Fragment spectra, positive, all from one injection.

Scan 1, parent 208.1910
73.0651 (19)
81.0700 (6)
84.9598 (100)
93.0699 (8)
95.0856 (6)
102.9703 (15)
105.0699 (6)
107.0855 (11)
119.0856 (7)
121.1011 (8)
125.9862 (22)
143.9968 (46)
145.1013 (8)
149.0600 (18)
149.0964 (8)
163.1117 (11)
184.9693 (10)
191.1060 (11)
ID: Best ion formula, uncertain: C10H26NO3+. This spectrum alone may not be enough to confirm it. Much of the strong signal is not assigned to this ion. RT 2.4 min.

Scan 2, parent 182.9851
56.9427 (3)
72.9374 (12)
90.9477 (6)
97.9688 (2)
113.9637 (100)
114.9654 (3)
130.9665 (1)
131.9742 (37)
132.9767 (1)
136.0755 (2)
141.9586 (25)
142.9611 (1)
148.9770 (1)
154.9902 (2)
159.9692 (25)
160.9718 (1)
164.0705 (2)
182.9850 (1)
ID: Likely inorganic or metal-containing ion. Confidence 0.80. RT 2.4 min.

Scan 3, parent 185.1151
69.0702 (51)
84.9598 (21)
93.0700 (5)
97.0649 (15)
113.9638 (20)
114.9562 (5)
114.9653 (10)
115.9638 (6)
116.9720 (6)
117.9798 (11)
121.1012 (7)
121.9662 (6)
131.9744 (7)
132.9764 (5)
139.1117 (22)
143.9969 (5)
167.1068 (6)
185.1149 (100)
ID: Likely inorganic or metal-containing ion. A better scan would help confirm this. Confidence 0.78. RT 2.4 min.

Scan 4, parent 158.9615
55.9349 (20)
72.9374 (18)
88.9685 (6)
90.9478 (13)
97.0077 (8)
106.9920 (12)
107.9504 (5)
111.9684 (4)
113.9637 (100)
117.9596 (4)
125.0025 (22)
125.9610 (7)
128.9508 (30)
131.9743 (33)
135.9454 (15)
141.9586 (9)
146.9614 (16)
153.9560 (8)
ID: Likely inorganic or metal-containing ion. Confidence 0.80. RT 2.5 min.

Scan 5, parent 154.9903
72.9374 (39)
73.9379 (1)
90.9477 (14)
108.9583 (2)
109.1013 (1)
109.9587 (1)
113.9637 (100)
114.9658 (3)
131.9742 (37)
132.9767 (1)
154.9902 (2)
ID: Likely inorganic or metal-containing ion. Confidence 0.80. RT 2.5 min.

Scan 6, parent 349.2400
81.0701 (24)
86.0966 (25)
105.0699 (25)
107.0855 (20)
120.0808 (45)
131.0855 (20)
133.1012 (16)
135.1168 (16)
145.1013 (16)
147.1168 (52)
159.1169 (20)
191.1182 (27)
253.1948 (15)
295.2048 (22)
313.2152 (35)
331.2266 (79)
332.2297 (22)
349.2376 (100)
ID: By mass alone: 159.1169 C12H15+, 147.1168 C11H15+, 145.1013 C11H13+, 135.1168 C10H15+, 133.1012 C10H13+, 131.0855 C10H11+, 120.0808 C8H10N+, 107.0855 C8H11+, 105.0699 C8H9+, 86.0966 C5H12N+, 81.0701 C6H9+. RT 2.5 min.

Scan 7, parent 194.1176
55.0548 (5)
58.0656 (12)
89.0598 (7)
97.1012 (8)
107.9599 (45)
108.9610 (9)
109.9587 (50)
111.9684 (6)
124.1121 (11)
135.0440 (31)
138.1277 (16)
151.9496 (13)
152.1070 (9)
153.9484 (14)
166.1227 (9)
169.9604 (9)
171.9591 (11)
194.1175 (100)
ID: Ion C11H16NO2+, likely [M+H]+ of C11H15NO2; structure open. RT 2.5 min.

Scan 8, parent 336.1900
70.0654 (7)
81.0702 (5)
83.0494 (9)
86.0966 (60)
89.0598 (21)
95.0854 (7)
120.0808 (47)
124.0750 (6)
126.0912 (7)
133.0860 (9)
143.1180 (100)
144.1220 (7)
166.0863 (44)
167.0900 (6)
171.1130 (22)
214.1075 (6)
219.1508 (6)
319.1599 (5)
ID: Tentatively Gly-Leu-Phe, CC(C)CC(NC(=O)CN)C(=O)NC(Cc1ccccc1)C(=O)O or a related isomer (C17H25N3O4, [M+H]+). Confidence 0.51. RT 2.6 min.
Fragment ions: 70.0654 C4H8N+; 81.0702 C6H9+; 83.0494 C5H7O+; 86.0966 C5H12N+; 95.0854 C7H11+; 120.0808 C8H10N+; 124.0750 C7H10NO+; 126.0912 C7H12NO+; 143.1180 C7H15N2O+; 166.0863 C9H12NO2+; 171.1130 C8H15N2O2+; 214.1075 C10H16NO4+
Chance of each structure for C17H25N3O4 [M+H]+: Gly-Leu-Phe, CC(C)CC(NC(=O)CN)C(=O)NC(Cc1ccccc1)C(=O)O (12%); Gly-Ile-Phe, CCC(C)C(NC(=O)CN)C(=O)NC(Cc1ccccc1)C(=O)O (4%); something else (84%)

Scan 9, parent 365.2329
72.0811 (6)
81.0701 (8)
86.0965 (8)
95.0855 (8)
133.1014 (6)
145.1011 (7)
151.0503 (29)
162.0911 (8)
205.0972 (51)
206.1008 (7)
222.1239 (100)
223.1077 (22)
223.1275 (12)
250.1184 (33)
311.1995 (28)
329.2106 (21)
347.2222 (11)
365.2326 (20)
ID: Ion C21H33O5+, likely [M+H]+ of C21H32O5; structure open. A better scan would help confirm this. Confidence 0.80. RT 2.7 min.
Fragment ions: 81.0701 C6H9+; 95.0855 C7H11+; 133.1014 C10H13+; 145.1011 C11H13+; 222.1239 C13H18O3+•; 250.1184 C14H18O4+•; 311.1995 C21H27O2+; 329.2106 C21H29O3+; 347.2222 C21H31O4+; 365.2326 C21H33O5+ (precursor)
Chance of each structure for C21H32O5 [M+H]+: Tetrahydrocortisone, CC12CCC(O)CC1CCC1C2C(=O)CC2(C)C1CCC2(O)C(=O)CO (33%); 3a,11b,21-Trihydroxy-20-oxo-5b-pregnan-18-al, CC12CCC(O)CC1CCC1C2C(O)CC2(C=O)C(C(=O)CO)CCC12 (22%); CC12CC(=O)C3C(CC(O)C4CC(O)CCC43C)C1CCC2C(=O)CO (13%); something else (32%)

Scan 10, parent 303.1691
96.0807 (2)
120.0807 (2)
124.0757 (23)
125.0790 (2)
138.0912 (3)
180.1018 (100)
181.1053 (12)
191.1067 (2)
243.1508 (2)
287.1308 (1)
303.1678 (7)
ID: Best ion formula, uncertain: C17H23N2O3+. Confidence 0.53. RT 2.7 min.
Fragment ions: 124.0757 C7H10NO+; 180.1018 C10H14NO2+; 303.1678 C17H23N2O3+ (precursor)

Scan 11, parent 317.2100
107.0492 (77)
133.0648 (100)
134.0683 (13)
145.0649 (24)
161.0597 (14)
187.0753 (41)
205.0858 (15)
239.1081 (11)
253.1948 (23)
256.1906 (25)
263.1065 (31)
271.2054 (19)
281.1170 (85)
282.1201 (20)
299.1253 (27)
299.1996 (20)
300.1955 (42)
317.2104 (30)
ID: Neutral losses: H2O to 299.1996, CH2O2 to 271.2054, CH2O2 + H2O to 253.1948. RT 2.7 min.

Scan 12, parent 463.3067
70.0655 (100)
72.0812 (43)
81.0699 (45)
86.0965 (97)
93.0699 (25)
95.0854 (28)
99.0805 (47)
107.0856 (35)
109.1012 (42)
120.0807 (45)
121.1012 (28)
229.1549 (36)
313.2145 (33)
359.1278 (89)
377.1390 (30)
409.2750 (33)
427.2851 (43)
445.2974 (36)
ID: Neutral losses: H2O to 445.2974, 2 H2O to 427.2851, 3 H2O to 409.2750. By mass alone: 120.0807 C8H10N+, 109.1012 C8H13+, 107.0856 C8H11+, 95.0854 C7H11+, 93.0699 C7H9+, 86.0965 C5H12N+, 81.0699 C6H9+, 72.0812 C4H10N+, 70.0655 C4H8N+. RT 2.7 min.

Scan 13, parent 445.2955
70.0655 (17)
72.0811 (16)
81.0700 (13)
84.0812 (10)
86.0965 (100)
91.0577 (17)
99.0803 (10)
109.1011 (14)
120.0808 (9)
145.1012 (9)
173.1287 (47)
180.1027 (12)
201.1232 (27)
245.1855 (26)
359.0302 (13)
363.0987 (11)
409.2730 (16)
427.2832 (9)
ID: Neutral losses: 2 H2O to 409.2730. By mass alone: 145.1012 C11H13+, 120.0808 C8H10N+, 109.1011 C8H13+, 86.0965 C5H12N+, 84.0812 C5H10N+, 81.0700 C6H9+, 72.0811 C4H10N+, 70.0655 C4H8N+. RT 2.8 min.

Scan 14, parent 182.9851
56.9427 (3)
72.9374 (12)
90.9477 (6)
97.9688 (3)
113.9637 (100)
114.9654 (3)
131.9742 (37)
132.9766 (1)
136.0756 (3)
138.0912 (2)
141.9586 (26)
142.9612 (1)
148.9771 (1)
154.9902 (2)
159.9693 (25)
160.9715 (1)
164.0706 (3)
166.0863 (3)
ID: Likely inorganic or metal-containing ion. Confidence 0.80. RT 2.8 min.

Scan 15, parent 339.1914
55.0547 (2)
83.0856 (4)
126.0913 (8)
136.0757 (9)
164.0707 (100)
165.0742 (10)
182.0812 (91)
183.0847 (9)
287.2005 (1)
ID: Formula candidates: C17H27N2O5+, score 0.59. If C17H27N2O5+: fragments: 182.0812 C9H12NO3+, 164.0707 C9H10NO2+, 136.0757 C8H10NO+, 126.0913 C7H12NO+. RT 2.8 min.

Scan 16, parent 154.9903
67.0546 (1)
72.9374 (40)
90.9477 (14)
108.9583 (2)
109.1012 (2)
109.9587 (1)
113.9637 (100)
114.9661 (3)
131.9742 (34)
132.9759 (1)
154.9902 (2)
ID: Likely inorganic or metal-containing ion. Confidence 0.80. RT 2.9 min.

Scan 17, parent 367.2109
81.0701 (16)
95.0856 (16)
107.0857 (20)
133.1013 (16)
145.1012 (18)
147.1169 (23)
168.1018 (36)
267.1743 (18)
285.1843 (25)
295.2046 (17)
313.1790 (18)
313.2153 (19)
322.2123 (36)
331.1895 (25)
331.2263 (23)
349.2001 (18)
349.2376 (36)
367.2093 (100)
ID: Ion C20H31O6+, likely [M+H]+ of C20H30O6; structure open. A better scan would help confirm this. Confidence 0.88. RT 2.9 min.
Fragment ions: 81.0701 C6H9+; 95.0856 C7H11+; 107.0857 C8H11+; 133.1013 C10H13+; 145.1012 C11H13+; 147.1169 C11H15+; 267.1743 C19H23O+; 285.1843 C19H25O2+; 313.1790 C20H25O3+; 322.2123 C19H30O4+•; 331.1895 C20H27O4+; 349.2001 C20H29O5+; 367.2093 C20H31O6+ (precursor)

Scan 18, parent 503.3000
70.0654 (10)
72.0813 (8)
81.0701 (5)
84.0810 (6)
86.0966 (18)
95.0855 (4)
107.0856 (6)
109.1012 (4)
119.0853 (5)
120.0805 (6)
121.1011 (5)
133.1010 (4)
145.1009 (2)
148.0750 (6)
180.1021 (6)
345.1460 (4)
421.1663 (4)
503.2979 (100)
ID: By mass alone: 145.1009 C11H13+, 133.1010 C10H13+, 120.0805 C8H10N+, 119.0853 C9H11+, 109.1012 C8H13+, 107.0856 C8H11+, 95.0855 C7H11+, 86.0966 C5H12N+, 84.0810 C5H10N+, 81.0701 C6H9+, 72.0813 C4H10N+, 70.0654 C4H8N+. RT 2.9 min.

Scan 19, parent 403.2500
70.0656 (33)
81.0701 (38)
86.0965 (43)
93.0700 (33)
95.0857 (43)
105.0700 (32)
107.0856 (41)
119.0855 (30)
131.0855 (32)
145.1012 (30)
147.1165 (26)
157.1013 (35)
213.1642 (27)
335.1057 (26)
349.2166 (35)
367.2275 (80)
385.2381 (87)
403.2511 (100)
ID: Neutral losses: H2O to 385.2381, 2 H2O to 367.2275. By mass alone: 157.1013 C12H13+, 147.1165 C11H15+, 145.1012 C11H13+, 131.0855 C10H11+, 119.0855 C9H11+, 107.0856 C8H11+, 105.0700 C8H9+, 95.0857 C7H11+, 93.0700 C7H9+, 86.0965 C5H12N+, 81.0701 C6H9+, 70.0656 C4H8N+. RT 3.0 min.

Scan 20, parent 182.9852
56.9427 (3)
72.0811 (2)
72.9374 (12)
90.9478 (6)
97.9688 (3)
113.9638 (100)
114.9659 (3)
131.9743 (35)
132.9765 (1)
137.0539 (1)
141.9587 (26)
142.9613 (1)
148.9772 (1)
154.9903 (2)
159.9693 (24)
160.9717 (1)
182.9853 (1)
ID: Likely inorganic or metal-containing ion. Confidence 0.80. RT 3.0 min.

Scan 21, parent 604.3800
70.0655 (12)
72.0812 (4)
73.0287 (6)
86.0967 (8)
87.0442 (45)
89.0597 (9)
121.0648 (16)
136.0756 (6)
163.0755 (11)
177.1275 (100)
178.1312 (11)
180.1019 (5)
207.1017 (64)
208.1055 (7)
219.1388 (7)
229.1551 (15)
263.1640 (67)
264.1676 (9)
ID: [M+NH4]+ of C34H50O8, probably Cc1cc(CCC(=O)OCCOCCOCCOC(=O)CCc2cc(C)c(O)c(C(C)(C)C)c2)cc(C(C)(C)C)c1O. Likely class: Benzene and substituted derivatives. Confidence 0.84. RT 3.0 min.
Fragment ions: 73.0287 C3H5O2+; 87.0442 C4H7O2+; 121.0648 C8H9O+; 163.0755 C10H11O2+; 177.1275 C12H17O+ from *Cc1cc(C)c(O)c(C(C)(C)C)c1; 180.1019 C10H14NO2+; 207.1017 C12H15O3+; 219.1388 C14H19O2+ from *C(=O)CCc1cc(C)c(O)c(C(C)(C)C)c1; 263.1640 C16H23O3+ from *CCOC(=O)CCc1cc(C)c(O)c(C(C)(C)C)c1
Chance of each structure for C34H50O8 [M+NH4]+: Cc1cc(CCC(=O)OCCOCCOCCOC(=O)CCc2cc(C)c(O)c(C(C)(C)C)c2)cc(C(C)(C)C)c1O (84%); something else (16%)

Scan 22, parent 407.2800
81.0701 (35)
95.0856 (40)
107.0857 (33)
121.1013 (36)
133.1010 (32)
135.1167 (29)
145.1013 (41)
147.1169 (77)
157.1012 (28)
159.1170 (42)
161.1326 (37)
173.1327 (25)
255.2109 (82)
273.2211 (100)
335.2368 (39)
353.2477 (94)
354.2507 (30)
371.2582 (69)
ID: Neutral losses: 2 H2O to 371.2582, 3 H2O to 353.2477. By mass alone: 173.1327 C13H17+, 161.1326 C12H17+, 159.1170 C12H15+, 157.1012 C12H13+, 147.1169 C11H15+, 145.1013 C11H13+, 135.1167 C10H15+, 133.1010 C10H13+, 107.0857 C8H11+, 95.0856 C7H11+, 81.0701 C6H9+. Formula candidates: C25H35N4O+, score 0.20. RT 3.0 min.

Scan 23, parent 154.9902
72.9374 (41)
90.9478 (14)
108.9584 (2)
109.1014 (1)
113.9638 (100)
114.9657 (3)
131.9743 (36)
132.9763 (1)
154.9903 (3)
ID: Likely inorganic or metal-containing ion. Confidence 0.80. RT 3.0 min.

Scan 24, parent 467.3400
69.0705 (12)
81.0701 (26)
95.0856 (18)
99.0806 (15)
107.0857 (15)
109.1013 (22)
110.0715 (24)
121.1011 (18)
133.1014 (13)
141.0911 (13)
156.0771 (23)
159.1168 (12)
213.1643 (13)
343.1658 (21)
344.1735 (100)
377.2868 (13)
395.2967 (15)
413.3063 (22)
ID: Neutral losses: 3 H2O to 413.3063. By mass alone: 159.1168 C12H15+, 133.1014 C10H13+, 109.1013 C8H13+, 107.0857 C8H11+, 95.0856 C7H11+, 81.0701 C6H9+, 69.0705 C5H9+. RT 3.1 min.

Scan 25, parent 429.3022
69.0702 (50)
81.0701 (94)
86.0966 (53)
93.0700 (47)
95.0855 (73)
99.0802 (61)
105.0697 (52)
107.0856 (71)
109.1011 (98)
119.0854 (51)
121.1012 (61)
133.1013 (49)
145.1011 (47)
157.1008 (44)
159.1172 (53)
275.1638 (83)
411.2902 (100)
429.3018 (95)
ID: Neutral losses: H2O to 411.2902. By mass alone: 159.1172 C12H15+, 157.1008 C12H13+, 145.1011 C11H13+, 133.1013 C10H13+, 119.0854 C9H11+, 109.1011 C8H13+, 107.0856 C8H11+, 105.0697 C8H9+, 95.0855 C7H11+, 93.0700 C7H9+, 86.0966 C5H12N+, 81.0701 C6H9+, 69.0702 C5H9+. RT 3.1 min.

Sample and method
Species: Rattus norvegicus
Instrument: Q Exactive
Preparation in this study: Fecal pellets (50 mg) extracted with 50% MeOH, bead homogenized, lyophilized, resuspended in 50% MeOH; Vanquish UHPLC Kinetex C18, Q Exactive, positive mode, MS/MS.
Sample metadata: material: feces
Data set: ONR RatStudy
MassIVE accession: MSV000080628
